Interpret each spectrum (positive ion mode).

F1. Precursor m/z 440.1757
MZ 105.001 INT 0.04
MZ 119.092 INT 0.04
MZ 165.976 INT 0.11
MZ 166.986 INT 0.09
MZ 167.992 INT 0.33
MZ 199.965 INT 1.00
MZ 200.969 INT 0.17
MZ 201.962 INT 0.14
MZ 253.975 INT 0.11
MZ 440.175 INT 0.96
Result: C22H34NO2S3+; most likely C22H33NO2S3 as [M+H]+. No structure assigned. Retention 12.0 min.

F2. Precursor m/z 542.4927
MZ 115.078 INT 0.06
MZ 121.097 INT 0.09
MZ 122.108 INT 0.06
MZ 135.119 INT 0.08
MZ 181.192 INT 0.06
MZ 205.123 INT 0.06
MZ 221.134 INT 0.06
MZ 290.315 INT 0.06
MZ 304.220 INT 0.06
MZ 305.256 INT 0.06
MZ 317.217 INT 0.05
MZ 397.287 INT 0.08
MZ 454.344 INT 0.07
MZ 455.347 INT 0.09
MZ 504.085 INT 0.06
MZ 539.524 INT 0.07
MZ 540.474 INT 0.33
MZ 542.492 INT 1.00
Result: Tentative composition C36H64NO2+. Retention 12.1 min.

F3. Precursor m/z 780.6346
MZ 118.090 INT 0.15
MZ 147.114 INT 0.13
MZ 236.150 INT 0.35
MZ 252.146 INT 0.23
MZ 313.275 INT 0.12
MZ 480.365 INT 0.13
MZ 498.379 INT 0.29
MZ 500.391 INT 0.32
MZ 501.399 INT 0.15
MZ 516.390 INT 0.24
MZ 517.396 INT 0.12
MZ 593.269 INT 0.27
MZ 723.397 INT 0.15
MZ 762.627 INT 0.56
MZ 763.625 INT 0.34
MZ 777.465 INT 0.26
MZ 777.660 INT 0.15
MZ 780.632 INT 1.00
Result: Neutral losses: H2O to 762.627. A weak lead: HexCer 40:2;O3, C46H87NO9, [M+H-H2O]+. Retention 12.1 min.

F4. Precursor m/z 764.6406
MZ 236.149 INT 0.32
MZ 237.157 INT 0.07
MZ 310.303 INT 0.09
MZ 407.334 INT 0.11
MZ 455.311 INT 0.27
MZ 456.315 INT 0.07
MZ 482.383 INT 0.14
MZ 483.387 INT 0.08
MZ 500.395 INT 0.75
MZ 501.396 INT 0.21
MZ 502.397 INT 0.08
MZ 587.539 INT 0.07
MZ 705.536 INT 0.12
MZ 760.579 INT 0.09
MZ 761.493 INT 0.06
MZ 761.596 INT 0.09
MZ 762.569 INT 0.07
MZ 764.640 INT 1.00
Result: Tentative composition C46H86NO7+. Retention 12.1 min.

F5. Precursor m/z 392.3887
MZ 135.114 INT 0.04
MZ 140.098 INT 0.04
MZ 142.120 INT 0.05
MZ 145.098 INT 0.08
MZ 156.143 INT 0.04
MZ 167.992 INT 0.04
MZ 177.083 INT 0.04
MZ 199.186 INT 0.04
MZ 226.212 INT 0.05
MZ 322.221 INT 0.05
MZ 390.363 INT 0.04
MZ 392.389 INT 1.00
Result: The ion is C26H50NO+. A better scan would help confirm this. Retention 12.2 min.

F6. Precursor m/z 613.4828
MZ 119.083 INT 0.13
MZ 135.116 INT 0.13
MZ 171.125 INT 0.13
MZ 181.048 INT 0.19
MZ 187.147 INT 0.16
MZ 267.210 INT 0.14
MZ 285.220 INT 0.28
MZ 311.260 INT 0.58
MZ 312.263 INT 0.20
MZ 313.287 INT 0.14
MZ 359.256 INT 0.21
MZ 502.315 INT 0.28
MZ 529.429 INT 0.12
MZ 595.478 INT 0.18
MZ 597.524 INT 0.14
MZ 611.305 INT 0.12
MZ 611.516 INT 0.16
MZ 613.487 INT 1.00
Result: C39H65O5+; most likely C39H64O5 as [M+H]+. No structure assigned. Likely class: Glycerolipids. Retention 12.2 min.

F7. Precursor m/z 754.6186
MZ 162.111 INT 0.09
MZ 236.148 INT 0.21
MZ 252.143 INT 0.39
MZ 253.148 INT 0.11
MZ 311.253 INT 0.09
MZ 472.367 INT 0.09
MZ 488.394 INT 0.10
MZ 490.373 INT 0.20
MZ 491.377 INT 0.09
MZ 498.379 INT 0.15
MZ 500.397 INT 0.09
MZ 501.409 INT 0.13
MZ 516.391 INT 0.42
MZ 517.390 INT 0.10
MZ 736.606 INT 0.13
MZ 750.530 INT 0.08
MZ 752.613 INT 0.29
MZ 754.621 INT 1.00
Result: Neutral losses: H2O to 736.606. A weak lead: HexCer 38:2;O2, C44H83NO8, [M+H]+. Retention 12.5 min.

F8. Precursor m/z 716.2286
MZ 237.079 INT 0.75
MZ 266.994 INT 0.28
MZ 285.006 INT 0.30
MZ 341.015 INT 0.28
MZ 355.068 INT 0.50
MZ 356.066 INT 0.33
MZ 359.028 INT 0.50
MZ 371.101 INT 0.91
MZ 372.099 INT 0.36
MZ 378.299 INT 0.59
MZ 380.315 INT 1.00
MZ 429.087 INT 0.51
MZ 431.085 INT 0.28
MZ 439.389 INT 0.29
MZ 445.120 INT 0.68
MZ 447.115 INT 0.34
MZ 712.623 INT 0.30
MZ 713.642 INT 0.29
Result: Likely siloxane background ion. Retention 12.8 min.

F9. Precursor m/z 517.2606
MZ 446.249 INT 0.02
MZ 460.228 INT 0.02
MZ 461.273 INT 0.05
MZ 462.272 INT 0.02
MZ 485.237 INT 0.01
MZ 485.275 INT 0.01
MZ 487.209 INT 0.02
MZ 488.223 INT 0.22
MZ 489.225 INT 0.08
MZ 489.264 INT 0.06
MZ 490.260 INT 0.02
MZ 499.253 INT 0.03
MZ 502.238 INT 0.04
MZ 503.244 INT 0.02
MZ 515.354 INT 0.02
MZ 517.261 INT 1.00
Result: Neutral losses: H2O to 499.253, CO to 489.264. Tentative composition C33H33N4O2+. Likely class: Tetrapyrroles and derivatives. Retention 13.0 min.
Ranked candidates for C33H32N4O2 [M+H]+: C=Cc1c(C)c2cc3nc4c5c6[nH]c(cc7nc(cc1[nH]2)C(C)=C7CC)c(C)c6C(=O)C5=C(O)CCC4C3C 44%; none of these 56%

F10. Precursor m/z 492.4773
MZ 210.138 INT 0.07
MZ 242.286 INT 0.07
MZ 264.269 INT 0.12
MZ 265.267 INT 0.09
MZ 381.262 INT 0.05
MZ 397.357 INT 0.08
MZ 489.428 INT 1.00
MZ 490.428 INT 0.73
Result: Tentative composition C32H62NO2+. Another ion of the same compound would help confirm this. Some main peaks are unassigned, so the spectrum may be mixed. Retention 13.0 min.

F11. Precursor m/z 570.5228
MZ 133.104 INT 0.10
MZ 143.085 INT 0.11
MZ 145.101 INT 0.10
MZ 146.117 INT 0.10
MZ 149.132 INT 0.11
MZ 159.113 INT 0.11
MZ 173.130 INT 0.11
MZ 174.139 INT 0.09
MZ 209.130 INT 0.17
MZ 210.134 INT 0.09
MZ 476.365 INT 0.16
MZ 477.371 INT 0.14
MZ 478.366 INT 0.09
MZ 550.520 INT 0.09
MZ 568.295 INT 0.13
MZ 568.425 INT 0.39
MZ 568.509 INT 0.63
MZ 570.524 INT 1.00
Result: Tentative composition C38H68NO2+. Retention 13.0 min.

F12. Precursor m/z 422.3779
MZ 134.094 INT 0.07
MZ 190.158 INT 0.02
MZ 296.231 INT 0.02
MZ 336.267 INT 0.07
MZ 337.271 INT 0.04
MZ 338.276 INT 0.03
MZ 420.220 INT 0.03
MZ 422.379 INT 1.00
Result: Tentative composition C30H48N+. Retention 13.1 min.

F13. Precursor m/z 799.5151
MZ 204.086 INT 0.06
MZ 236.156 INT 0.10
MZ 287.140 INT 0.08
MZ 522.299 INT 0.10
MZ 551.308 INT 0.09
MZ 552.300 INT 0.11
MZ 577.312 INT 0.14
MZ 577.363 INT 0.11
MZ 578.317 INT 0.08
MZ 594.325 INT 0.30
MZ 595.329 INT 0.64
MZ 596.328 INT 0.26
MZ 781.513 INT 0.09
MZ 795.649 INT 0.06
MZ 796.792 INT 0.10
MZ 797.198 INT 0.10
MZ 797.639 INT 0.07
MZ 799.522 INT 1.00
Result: Tentative composition C51H67N4O4+. Likely class: Tetrapyrroles and derivatives. Retention 13.4 min.
Ranked candidates for C51H66N4O4 [M+H]+: CCCC1=C(C)C2=NC1=CC1=C(CC)C3=C(O)CC(=C4NC(=C(C)C5=NC(=C2)C(C(C)O)=C5C)C(C)C4CCC(=O)OCC=C(C)CCC=C(C)CCC=C(C)C)C3=N1 33%; CCC1=C2C=C3N=C(C=C4N=C(C=C5NC(=C6CC(O)=C1C6=N2)C(CCC(=O)OCC=C(C)CCC=C(C)CCC=C(C)C)C5C)C(C)=C4C(C)O)C(C)=C3CC(C)C 17%; CC(C)=CCCC(C)=CCCC(C)=CCOC(=O)CCC1C2=C3CC(O)=C4C3=NC(=C4C)C=C3N=C(C=C4N=C(C(C)=C4C(C)O)C(C)=C(N2)C1C)C(C)=C3CC(C)C 10%; none of these 40%

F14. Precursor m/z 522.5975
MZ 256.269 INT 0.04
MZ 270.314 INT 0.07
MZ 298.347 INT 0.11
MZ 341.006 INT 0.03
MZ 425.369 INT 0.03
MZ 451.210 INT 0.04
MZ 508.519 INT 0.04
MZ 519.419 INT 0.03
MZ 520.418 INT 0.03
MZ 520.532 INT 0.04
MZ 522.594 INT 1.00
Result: Tentative composition C36H76N+. Retention 13.6 min.

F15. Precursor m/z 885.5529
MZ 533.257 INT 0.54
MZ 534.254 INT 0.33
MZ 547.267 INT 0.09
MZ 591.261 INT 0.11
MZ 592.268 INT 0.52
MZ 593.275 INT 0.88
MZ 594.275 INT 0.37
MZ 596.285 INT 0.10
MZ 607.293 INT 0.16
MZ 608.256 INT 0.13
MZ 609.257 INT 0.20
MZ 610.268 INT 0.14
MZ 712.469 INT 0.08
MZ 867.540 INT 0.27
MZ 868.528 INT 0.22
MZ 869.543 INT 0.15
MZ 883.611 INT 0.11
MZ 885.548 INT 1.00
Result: Neutral losses: NH3 to 868.528, H2O to 867.540. Tentative composition C55H73N4O6+. Retention 13.8 min.

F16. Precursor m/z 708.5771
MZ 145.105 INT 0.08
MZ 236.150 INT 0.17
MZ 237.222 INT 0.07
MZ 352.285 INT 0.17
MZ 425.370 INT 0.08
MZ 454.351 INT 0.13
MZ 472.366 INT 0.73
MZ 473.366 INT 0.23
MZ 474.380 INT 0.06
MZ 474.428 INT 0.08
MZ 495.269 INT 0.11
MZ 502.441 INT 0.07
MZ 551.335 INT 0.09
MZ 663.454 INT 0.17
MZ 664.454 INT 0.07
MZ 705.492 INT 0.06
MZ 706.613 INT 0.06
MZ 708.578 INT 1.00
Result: Tentative composition C42H78NO7+. Retention 14.1 min.

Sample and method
Sample origin: Cyanobacteria
Acquired on: maXis
Preparation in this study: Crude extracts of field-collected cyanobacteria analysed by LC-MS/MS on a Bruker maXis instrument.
Run details: method: maXis LC-MS/MS; material: field-collected marine cyanobacteria crude extract
Project: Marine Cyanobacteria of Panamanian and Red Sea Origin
